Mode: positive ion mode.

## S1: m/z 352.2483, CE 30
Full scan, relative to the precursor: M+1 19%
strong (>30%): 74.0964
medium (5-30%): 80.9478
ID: Ion formula probably C20H34NO4+. Retention 461 s.
Assigned peaks: 74.0964 C4H12N+

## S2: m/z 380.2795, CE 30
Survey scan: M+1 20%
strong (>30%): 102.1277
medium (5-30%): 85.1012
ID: Ion formula probably C22H38NO4+. Retention 461 s.
Assigned peaks: 85.1012 C6H13+; 102.1277 C6H16N+

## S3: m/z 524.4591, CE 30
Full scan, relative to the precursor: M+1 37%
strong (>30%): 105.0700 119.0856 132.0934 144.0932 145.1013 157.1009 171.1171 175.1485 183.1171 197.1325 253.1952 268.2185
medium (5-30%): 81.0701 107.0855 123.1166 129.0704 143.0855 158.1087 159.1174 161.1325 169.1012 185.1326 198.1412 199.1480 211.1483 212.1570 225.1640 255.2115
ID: Low-mass fragments fit 171.1171 C13H15+, 169.1012 C13H13+, 161.1325 C12H17+, 157.1009 C12H13+, 145.1013 C11H13+, 143.0855 C11H11+, 123.1166 C9H15+, 119.0856 C9H11+, 107.0855 C8H11+, 105.0700 C8H9+, 81.0701 C6H9+. Candidate ion formulas, none certain: C32H63NO2P+ (score 0.23, explains 100%). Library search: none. Retention 461 s.

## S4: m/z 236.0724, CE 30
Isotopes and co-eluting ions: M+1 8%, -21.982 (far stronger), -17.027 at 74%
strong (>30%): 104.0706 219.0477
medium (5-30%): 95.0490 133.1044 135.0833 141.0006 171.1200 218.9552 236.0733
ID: Low-mass fragments fit 104.0706 C4H10NO2+, 95.0490 C6H7O+. No formula scored well. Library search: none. Retention 461 s.

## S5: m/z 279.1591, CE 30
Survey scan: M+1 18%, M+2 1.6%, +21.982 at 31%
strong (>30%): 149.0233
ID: [M+H]+ of C16H22O4; a weak lead is Dibutyl phthalate, CCCCOC(=O)c1ccccc1C(=O)OCCCC or something close to it. Class: Benzene and substituted derivatives. Retention 461 s.
Assigned peaks: 149.0233 C8H5O3+
Chance of each structure for C16H22O4 [M+H]+: Dibutyl phthalate, CCCCOC(=O)c1ccccc1C(=O)OCCCC (0.44); Diisobutyl phthalate, CC(C)COC(=O)c1ccccc1C(=O)OCC(C)C (0.06); Octyl hydrogen phthalate, CCCCCCCCOC(=O)c1ccccc1C(=O)O (0.05); other (0.45)

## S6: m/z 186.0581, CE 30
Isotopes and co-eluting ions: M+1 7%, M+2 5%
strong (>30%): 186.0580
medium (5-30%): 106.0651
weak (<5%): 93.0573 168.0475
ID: Ion formula probably C8H12NO2S+. This spectrum alone may not be enough to confirm it. Retention 462 s.
Assigned peaks: 93.0573 C6H7N+•; 106.0651 C7H8N+ loss of CH4O2S; 168.0475 C8H10NOS+ loss of H2O; 186.0580 precursor

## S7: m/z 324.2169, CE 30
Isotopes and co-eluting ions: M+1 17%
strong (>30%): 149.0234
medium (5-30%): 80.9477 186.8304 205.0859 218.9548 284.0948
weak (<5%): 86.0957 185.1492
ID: C18H30NO4+; most likely C18H26O4 as [M+NH4]+. No structure assigned. Class: Benzene and substituted derivatives. Retention 462 s.
Assigned peaks: 149.0234 C8H5O3+
Chance of each structure for C18H26O4 [M+NH4]+: 1-O-butyl 2-O-hexyl benzene-1,2-dicarboxylate, CCCCCCOC(=O)c1ccccc1C(=O)OCCCC (0.12); other (0.88)

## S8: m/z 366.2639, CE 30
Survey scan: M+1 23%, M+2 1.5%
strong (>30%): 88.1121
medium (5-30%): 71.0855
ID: Ion formula probably C21H36NO4+. Retention 463 s.
Assigned peaks: 71.0855 C5H11+; 88.1121 C5H14N+

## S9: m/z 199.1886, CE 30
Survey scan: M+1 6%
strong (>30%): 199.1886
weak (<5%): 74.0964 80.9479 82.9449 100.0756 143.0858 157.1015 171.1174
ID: Low-mass fragments fit 74.0964 C4H12N+. No formula scored well. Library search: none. Retention 463 s.

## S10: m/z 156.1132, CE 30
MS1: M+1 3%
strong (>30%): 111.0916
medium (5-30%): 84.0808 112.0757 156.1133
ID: C7H14N3O+; most likely C7H13N3O as [M+H]+. No structure assigned. Class: Carboxylic acids and derivatives. Retention 463 s.
Assigned peaks: 84.0808 C5H10N+ loss of C2H4N2O; 111.0916 C6H11N2+ loss of CH3NO; 112.0757 C6H10NO+ loss of CH4N2; 156.1133 precursor

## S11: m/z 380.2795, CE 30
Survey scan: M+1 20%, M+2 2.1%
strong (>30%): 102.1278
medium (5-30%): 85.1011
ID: Ion formula probably C22H38NO4+. Retention 464 s.
Assigned peaks: 85.1011 C6H13+; 102.1278 C6H16N+

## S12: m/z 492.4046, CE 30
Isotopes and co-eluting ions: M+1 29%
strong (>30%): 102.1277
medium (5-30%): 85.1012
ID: Ion formula probably C30H54NO4+. Retention 464 s.
Assigned peaks: 85.1012 C6H13+; 102.1277 C6H16N+

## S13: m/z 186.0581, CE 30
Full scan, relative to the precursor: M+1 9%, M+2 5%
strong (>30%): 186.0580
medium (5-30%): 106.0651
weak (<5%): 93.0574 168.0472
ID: Ion formula probably C8H12NO2S+. This spectrum alone may not be enough to confirm it. Retention 465 s.
Assigned peaks: 93.0574 C6H7N+•; 106.0651 C7H8N+ loss of CH4O2S; 168.0472 C8H10NOS+ loss of H2O; 186.0580 precursor

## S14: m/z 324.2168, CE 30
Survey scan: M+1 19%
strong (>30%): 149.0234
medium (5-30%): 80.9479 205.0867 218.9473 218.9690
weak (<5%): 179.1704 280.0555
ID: C18H30NO4+; most likely C18H26O4 as [M+NH4]+. No structure assigned. Class: Benzene and substituted derivatives. Retention 465 s.
Assigned peaks: 149.0234 C8H5O3+
Chance of each structure for C18H26O4 [M+NH4]+: 1-O-butyl 2-O-hexyl benzene-1,2-dicarboxylate, CCCCCCOC(=O)c1ccccc1C(=O)OCCCC (0.12); other (0.88)

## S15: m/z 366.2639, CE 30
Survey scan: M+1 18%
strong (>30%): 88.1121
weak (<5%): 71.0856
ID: Ion formula probably C21H36NO4+. Retention 465 s.
Assigned peaks: 71.0856 C5H11+; 88.1121 C5H14N+

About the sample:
Species: Homo sapiens
MS platform: Thermo Q Exactive HF hybrid Orbitrap
Sample: treatment: fatty acid supplementation; time: 12 days; method: reversed phase C18, positive mode; mass range: lowmz; material: iPSC-derived cardiomyocytes; genotype: HADHA mutant
Project: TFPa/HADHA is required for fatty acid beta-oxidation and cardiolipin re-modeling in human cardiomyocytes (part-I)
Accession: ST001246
